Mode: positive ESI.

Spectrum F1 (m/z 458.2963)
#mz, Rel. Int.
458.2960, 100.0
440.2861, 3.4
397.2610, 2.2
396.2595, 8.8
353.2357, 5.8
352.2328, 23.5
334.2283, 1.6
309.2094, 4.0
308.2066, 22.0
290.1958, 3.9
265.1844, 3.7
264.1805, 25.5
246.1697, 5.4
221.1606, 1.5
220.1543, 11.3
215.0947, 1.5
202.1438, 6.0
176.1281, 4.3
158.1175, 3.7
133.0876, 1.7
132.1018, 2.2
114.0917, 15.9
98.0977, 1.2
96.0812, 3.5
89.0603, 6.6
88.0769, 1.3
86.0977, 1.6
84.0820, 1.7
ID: Neutral losses: H2O to 440.2861. C20H44NO10+; most likely C20H43NO10 as [M+H]+. No structure assigned. Eluted at 90 s.
Structure candidates for C20H43NO10 [M+H]+, most likely first: OCCOCCOCCOCCN(CCOCCOCCO)CCOCCOCCO (in silico) (0.15); OCCOCCOCCOCCN(CCOCCO)CCOCCOCCOCCO (in silico) (0.03); something else (0.82)

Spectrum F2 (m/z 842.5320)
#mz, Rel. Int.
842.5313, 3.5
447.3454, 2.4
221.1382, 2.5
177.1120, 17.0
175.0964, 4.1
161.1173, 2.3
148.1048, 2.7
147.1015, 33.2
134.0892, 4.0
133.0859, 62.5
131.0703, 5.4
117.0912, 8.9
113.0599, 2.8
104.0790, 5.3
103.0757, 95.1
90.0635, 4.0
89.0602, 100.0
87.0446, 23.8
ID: C37H80NO19+; most likely C37H76O19 as [M+NH4]+. No structure assigned. Eluted at 180 s.
Structure candidates for C37H76O19 [M+NH4]+, most likely first: COCCOCCOCCOCCOCCOCCOCCOCCOCCOCCOCCOCCOCCOCCOCCOCCOCCOCCO (0.49); something else (0.51)

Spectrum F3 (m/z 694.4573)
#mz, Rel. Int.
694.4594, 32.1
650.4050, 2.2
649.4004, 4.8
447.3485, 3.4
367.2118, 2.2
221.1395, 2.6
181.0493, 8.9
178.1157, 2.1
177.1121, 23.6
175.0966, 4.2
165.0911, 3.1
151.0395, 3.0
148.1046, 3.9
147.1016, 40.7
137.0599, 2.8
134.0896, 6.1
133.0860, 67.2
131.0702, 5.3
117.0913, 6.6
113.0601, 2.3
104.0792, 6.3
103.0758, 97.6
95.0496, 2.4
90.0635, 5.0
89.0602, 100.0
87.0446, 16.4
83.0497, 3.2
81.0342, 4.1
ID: C31H68NO15+; most likely C31H64O15 as [M+NH4]+. No structure assigned. Class: Organooxygen compounds. Eluted at 169 s.

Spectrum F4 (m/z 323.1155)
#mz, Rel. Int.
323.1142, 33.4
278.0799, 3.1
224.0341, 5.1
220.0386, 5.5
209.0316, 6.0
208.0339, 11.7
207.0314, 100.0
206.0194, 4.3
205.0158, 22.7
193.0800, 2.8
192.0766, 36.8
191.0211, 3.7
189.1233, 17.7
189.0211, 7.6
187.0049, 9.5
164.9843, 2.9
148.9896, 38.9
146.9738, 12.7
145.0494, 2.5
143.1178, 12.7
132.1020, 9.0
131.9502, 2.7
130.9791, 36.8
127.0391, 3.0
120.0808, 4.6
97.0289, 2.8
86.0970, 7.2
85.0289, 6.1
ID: Fragments with one fitting formula: 143.1178 C7H15N2O+, 132.1020 C6H14NO2+, 86.0970 C5H12N+, 85.0289 C4H5O2+. No formula scored well. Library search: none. Eluted at 41 s.

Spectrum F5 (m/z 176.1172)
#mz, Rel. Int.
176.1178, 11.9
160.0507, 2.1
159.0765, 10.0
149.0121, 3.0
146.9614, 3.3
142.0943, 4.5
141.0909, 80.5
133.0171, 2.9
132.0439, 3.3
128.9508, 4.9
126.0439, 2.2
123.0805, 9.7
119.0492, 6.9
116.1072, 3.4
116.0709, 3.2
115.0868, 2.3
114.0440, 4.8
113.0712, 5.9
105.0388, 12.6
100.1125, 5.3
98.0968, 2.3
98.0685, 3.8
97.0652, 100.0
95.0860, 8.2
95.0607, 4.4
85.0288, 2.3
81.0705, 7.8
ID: Fragments with one fitting formula: 100.1125 C6H14N+, 97.0652 C6H9O+, 95.0860 C7H11+, 81.0705 C6H9+. No formula scored well. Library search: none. Eluted at 40 s.

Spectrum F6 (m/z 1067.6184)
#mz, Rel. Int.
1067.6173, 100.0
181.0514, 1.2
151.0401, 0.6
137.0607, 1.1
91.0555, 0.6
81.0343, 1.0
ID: Tentative composition C47H96NaO24+. Another ion of the same compound would help confirm this. Eluted at 191 s.

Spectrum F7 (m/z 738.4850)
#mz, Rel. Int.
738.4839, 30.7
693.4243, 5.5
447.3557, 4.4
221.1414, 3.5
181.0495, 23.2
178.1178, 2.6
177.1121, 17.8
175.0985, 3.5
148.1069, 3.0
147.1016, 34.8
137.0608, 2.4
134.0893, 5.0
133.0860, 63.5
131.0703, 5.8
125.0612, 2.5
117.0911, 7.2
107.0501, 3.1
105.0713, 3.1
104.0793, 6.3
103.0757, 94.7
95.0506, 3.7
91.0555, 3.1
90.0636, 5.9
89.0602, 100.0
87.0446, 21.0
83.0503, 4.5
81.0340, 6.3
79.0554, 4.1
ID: Fragments with one fitting formula: 147.1016 C7H15O3+, 117.0911 C6H13O2+, 103.0757 C5H11O2+, 89.0602 C4H9O2+, 87.0446 C4H7O2+. No formula scored well. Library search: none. Eluted at 172 s.

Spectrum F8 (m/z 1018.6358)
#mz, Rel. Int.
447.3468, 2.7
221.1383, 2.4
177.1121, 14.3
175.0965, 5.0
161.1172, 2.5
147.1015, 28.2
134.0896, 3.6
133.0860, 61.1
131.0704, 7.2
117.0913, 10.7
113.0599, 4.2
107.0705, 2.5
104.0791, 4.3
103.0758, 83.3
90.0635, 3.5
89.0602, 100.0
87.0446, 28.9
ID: Fragments with one fitting formula: 147.1015 C7H15O3+, 117.0913 C6H13O2+, 103.0758 C5H11O2+, 89.0602 C4H9O2+, 87.0446 C4H7O2+. No formula scored well. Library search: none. Eluted at 189 s.

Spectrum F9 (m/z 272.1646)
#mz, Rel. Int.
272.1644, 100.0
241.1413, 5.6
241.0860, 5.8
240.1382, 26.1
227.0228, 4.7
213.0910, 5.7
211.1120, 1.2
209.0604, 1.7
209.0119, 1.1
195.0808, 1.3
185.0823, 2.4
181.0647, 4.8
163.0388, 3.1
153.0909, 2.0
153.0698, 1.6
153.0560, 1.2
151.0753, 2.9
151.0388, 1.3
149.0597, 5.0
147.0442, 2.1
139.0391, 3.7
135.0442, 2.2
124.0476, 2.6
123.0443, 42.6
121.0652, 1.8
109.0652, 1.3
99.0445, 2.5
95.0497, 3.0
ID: Neutral losses: CH4O to 240.1382, C3H9N to 213.0910. C17H22NO2+; most likely C17H21NO2 as [M+H]+. No structure assigned. Eluted at 105 s.

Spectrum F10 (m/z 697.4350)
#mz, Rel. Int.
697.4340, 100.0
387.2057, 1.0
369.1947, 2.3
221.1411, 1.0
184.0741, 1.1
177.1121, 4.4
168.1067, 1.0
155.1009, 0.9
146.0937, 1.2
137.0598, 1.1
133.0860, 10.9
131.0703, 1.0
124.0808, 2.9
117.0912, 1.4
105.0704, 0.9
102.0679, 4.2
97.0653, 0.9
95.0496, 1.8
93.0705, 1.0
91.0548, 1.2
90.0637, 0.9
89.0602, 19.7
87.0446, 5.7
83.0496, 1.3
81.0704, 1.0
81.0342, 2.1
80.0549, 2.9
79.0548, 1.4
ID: Fragments with one fitting formula: 117.0912 C6H13O2+, 95.0496 C6H7O+, 89.0602 C4H9O2+, 87.0446 C4H7O2+, 81.0342 C5H5O+. No formula scored well. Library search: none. Eluted at 230 s.

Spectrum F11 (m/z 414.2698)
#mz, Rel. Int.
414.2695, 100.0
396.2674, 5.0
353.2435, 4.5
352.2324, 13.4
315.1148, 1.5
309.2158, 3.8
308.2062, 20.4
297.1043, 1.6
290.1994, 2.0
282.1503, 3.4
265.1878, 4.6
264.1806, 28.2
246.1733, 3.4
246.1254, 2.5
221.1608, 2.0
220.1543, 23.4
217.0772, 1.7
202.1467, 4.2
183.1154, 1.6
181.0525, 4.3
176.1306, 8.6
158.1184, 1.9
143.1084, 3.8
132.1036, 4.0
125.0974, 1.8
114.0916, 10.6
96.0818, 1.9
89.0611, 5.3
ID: C18H40NO9+; most likely C18H39NO9 as [M+H]+. No structure assigned. This scan alone may not settle the call. Eluted at 57 s.
Structure candidates for C18H39NO9 [M+H]+, most likely first: OCCOCCOCCNCCOCCOCCOCCOCCOCCO (0.14); OCCOCCOCCN(CCOCCOCCO)CCOCCOCCO (0.08); something else (0.78)

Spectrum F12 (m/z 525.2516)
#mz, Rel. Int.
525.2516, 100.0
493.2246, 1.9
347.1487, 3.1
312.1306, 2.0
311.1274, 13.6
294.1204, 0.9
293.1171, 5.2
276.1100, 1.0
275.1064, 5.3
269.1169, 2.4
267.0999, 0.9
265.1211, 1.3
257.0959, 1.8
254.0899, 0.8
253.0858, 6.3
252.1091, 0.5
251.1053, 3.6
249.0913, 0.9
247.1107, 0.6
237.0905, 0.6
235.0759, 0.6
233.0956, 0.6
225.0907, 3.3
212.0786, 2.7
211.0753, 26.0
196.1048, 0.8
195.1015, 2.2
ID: C21H42NaO13+; most likely C21H42O13 as [M+Na]+. No structure assigned. Another ion of the same compound would help confirm this. Eluted at 117 s.

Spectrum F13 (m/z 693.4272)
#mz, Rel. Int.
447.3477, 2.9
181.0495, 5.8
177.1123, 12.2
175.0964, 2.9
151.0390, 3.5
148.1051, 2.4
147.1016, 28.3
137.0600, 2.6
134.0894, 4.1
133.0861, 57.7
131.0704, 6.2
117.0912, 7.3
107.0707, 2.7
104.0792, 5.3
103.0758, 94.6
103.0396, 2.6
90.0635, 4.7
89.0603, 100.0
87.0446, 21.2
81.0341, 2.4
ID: Tentative composition C31H65O16+. Eluted at 172 s.

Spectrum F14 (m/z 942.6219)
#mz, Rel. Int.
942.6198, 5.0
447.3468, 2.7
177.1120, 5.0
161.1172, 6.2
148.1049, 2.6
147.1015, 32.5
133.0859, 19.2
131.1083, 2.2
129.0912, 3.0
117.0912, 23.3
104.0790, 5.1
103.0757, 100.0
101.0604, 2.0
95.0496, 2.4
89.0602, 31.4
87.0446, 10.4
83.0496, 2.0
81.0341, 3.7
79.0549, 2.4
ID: Fragments with one fitting formula: 147.1015 C7H15O3+, 117.0912 C6H13O2+, 103.0757 C5H11O2+, 89.0602 C4H9O2+, 87.0446 C4H7O2+. No formula scored well. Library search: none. Eluted at 225 s.

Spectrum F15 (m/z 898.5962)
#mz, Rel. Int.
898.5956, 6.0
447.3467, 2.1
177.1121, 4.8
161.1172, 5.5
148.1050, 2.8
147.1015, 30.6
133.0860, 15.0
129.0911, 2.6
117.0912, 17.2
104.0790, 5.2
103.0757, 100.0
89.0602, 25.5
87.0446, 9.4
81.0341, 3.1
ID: Fragments with one fitting formula: 147.1015 C7H15O3+, 117.0912 C6H13O2+, 103.0757 C5H11O2+, 89.0602 C4H9O2+, 87.0446 C4H7O2+. No formula scored well. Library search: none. Eluted at 222 s.

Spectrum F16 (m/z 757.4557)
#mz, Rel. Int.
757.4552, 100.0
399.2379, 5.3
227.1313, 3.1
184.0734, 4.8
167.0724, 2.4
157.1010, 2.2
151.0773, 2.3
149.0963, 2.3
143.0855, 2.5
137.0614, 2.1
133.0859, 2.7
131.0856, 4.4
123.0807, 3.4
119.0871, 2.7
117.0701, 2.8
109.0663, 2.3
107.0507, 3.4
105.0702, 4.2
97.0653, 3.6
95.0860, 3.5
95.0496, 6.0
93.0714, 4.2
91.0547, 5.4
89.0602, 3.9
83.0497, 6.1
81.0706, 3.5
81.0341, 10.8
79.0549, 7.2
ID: Fragments with one fitting formula: 95.0496 C6H7O+, 91.0547 C7H7+, 83.0497 C5H7O+, 81.0341 C5H5O+, 79.0549 C6H7+. No formula scored well. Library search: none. Eluted at 209 s.

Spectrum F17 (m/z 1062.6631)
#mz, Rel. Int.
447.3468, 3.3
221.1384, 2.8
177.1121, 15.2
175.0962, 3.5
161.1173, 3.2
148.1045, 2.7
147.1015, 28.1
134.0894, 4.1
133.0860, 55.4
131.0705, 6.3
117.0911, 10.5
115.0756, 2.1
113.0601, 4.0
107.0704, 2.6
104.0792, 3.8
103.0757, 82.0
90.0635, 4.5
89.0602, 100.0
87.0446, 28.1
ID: Likely COCCOCCOCCOCCOCCOCCOCCOCCOCCOCCOCCOCCOCCOCCOCCOCCOCCOCCOCCOCCOCCOCCOCCO (C47H96O24, [M+NH4]+). Eluted at 192 s.
Structure candidates for C47H96O24 [M+NH4]+, most likely first: COCCOCCOCCOCCOCCOCCOCCOCCOCCOCCOCCOCCOCCOCCOCCOCCOCCOCCOCCOCCOCCOCCOCCO (0.71); something else (0.29)

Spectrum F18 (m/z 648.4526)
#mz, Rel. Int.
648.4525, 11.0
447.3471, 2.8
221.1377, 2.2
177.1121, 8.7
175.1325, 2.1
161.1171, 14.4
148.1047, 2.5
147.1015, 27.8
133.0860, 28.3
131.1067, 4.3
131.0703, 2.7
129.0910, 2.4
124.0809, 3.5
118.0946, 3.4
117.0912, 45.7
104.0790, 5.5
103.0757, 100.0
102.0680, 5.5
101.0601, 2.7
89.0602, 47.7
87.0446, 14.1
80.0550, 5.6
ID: Tentative composition C30H66NO13+. Eluted at 228 s.
Structure candidates for C30H62O13 [M+NH4]+, most likely first: CC(C)OCCOCCOCCOCCOCCOCCOCCOCCOCCOCCOCCOCCOC(C)C (0.10); something else (0.90)

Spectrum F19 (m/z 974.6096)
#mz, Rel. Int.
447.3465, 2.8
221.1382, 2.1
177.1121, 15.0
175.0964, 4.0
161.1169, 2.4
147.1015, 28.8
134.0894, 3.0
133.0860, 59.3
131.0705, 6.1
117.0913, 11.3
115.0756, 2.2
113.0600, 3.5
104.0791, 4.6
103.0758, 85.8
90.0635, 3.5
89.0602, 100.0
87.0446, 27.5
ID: C43H92NO22+; most likely C43H88O22 as [M+NH4]+. No structure assigned. Eluted at 187 s.
Structure candidates for C43H88O22 [M+NH4]+, most likely first: COCCOCCOCCOCCOCCOCCOCCOCCOCCOCCOCCOCCOCCOCCOCCOCCOCCOCCOCCOCCOCCO (0.44); something else (0.56)

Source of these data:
Listed for the study as a whole: Homo sapiens, environmental samples
Instrument: Orbitrap (Q-Exactive)
Preparation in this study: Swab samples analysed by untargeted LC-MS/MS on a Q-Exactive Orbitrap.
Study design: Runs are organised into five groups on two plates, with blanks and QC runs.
Material: swab
